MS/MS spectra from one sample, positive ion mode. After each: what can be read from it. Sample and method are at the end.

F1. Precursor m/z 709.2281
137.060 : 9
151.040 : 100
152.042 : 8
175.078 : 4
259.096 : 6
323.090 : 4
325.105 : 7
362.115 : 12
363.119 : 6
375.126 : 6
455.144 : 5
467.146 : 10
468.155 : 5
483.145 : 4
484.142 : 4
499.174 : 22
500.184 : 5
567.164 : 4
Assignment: C40H37O12+; most likely C40H36O12 as [M+H]+. No structure assigned. Eluted at 3.4 min.
Peaks:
  499.174: C37H23O2+
  483.145: C29H23O7+
  375.126: C23H19O5+
  362.115: C22H18O5+•
  151.040: C8H7O3+
  137.060: C8H9O2+

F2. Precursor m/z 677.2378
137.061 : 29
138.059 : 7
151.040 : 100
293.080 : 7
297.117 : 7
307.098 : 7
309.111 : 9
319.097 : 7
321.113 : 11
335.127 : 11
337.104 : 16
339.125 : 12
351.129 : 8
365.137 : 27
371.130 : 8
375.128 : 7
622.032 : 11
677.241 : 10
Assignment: Best ion formula, uncertain: C40H37O10+. Another ion of the same compound would help confirm this. Eluted at 3.5 min.
Peaks:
  677.241: C40H37O10+ precursor
  371.130: C24H19O4+
  339.125: C20H19O5+
  321.113: C20H17O4+
  319.097: C20H15O4+
  307.098: C19H15O4+
  151.040: C8H7O3+
  137.061: C8H9O2+

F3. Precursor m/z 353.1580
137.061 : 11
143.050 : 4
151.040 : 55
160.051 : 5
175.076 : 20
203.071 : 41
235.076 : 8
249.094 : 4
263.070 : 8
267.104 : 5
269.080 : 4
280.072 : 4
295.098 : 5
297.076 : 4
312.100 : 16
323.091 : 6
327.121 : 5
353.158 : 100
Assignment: Likely calcium adduct ion: CaC16H29N2O2S+. Eluted at 3.6 min.

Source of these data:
This injection: a blank or control run
